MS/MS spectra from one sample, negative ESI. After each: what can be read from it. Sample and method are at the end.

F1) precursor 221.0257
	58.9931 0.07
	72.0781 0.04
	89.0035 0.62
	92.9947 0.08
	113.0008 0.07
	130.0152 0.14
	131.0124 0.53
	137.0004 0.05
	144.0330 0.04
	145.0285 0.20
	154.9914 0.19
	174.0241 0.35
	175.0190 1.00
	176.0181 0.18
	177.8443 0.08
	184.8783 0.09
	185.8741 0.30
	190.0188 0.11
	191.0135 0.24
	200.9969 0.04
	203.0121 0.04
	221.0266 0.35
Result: Losses from the precursor: CH2O to 191.0135, CH2O2 to 175.0190. No formula scored well. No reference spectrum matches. Elutes at 934 s. Energy setting: 30.

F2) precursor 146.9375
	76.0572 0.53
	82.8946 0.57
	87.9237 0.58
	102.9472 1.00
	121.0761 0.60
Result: Likely inorganic or metal-containing ion. Elutes at 931 s. Energy setting: 30.

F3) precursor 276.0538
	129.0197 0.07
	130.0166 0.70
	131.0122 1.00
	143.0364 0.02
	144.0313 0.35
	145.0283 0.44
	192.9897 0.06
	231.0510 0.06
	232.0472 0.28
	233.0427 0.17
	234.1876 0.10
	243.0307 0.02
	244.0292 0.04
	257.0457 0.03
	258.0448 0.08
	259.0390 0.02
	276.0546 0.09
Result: Ranked ion formulas (unconfirmed): C13H11ClN3O2- 0.27. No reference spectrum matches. Elutes at 948 s. Energy setting: 30.

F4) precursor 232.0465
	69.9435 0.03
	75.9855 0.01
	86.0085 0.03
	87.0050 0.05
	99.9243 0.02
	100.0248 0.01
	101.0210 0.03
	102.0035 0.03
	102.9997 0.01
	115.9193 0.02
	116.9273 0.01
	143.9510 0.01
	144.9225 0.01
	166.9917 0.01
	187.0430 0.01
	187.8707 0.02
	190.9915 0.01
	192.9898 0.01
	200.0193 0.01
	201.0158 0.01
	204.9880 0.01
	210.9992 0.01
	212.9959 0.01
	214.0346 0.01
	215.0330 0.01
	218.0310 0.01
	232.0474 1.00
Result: Losses from the precursor: H2O to 214.0346, CH4O to 200.0193. No formula scored well. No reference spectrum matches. Elutes at 946 s. Energy setting: 30.

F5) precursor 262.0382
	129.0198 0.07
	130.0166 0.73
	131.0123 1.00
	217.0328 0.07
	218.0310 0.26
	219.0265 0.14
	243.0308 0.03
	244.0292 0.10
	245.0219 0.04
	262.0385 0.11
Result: Likely metal adduct ion. Elutes at 946 s. Energy setting: 30.

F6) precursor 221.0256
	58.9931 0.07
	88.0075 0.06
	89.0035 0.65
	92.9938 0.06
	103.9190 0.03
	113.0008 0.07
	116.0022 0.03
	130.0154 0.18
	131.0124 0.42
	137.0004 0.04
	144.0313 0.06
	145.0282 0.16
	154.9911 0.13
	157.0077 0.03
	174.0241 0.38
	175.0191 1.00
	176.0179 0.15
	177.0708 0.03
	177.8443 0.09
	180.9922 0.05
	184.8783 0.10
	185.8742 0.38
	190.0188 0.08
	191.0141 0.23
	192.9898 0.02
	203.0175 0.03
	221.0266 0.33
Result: Losses from the precursor: CH2O to 191.0141, CH2O2 to 175.0191. No formula scored well. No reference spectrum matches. Elutes at 955 s. Energy setting: 30.

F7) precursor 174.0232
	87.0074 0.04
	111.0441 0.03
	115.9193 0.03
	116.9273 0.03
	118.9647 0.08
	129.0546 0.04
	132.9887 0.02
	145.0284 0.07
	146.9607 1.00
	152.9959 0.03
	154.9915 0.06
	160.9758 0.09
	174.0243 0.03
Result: Likely inorganic or metal-containing ion. Elutes at 950 s. Energy setting: 30.

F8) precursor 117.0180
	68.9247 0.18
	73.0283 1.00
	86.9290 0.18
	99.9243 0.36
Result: Likely inorganic or metal-containing ion. Elutes at 933 s. Energy setting: 30.

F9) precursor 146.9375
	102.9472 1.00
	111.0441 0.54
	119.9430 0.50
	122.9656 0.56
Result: Likely inorganic or metal-containing ion. Elutes at 952 s. Energy setting: 30.

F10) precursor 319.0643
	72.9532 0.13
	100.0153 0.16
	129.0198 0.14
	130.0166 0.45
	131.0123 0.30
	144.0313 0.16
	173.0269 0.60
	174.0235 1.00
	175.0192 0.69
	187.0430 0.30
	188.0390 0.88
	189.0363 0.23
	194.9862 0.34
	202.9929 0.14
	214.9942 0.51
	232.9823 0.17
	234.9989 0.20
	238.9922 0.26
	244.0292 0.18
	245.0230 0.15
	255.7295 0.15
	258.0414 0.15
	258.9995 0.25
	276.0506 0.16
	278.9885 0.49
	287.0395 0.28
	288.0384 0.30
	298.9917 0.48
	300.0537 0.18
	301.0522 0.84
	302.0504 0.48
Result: Losses from the precursor: H2O to 301.0522, C2H5NO2 to 244.0292. No formula scored well. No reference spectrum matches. Elutes at 954 s. Energy setting: 30.

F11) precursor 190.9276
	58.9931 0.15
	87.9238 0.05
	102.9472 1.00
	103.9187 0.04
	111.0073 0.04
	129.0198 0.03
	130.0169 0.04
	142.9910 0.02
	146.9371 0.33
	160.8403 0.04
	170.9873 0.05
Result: Likely inorganic or metal-containing ion. Elutes at 953 s. Energy setting: 30.

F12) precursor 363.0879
	151.0388 0.03
	185.0596 0.05 = C12H9O2- (C9H6O4 lost)
	199.0755 0.06 = C13H11O2- (C8H4O4 lost)
	243.0668 0.46
	244.0692 0.03
	261.0919 0.11
	275.1092 0.03
	291.1048 0.04
	305.0814 0.05
	319.0959 1.00 = C20H15O4- (CO2 lost)
	320.0984 0.11
	363.0892 0.15
Result: Ion formula probably C21H15O6-. Elutes at 938 s. Energy setting: 30.

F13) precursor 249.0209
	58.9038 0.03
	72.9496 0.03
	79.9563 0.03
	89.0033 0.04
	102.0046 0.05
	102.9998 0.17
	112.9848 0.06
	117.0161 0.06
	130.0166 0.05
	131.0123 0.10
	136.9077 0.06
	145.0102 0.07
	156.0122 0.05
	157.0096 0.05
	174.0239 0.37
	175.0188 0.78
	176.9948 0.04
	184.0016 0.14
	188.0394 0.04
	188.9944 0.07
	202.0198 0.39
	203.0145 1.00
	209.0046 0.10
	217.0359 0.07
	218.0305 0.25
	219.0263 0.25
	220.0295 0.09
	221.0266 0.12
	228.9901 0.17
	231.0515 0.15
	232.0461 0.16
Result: Losses from the precursor: CH2O2 to 203.0145, C2H2O3 to 175.0188. No formula scored well. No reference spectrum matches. Elutes at 939 s. Energy setting: 30.

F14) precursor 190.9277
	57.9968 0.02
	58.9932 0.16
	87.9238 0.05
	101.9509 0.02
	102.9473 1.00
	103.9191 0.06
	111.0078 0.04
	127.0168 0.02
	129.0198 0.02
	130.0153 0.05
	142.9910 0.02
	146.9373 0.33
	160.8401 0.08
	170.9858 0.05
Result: Likely inorganic or metal-containing ion. Elutes at 932 s. Energy setting: 30.

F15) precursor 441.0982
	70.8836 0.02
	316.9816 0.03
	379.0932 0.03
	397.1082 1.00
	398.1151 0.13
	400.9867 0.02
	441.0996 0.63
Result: Ranked ion formulas (unconfirmed): C14H21N2O14- 0.19. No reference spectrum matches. Elutes at 930 s. Energy setting: 30.

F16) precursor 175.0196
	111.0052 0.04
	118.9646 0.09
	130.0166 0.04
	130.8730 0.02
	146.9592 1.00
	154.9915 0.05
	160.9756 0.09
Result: Likely inorganic or metal-containing ion. Elutes at 950 s. Energy setting: 30.

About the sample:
Source: Homo sapiens
Instrument: Agilent 6545 QTOF
Genotype: KDM2B knockdown (shKDM2B)
Extract: 80% methanol
Strain: MDA-MB-231
Material: breast cancer cells
This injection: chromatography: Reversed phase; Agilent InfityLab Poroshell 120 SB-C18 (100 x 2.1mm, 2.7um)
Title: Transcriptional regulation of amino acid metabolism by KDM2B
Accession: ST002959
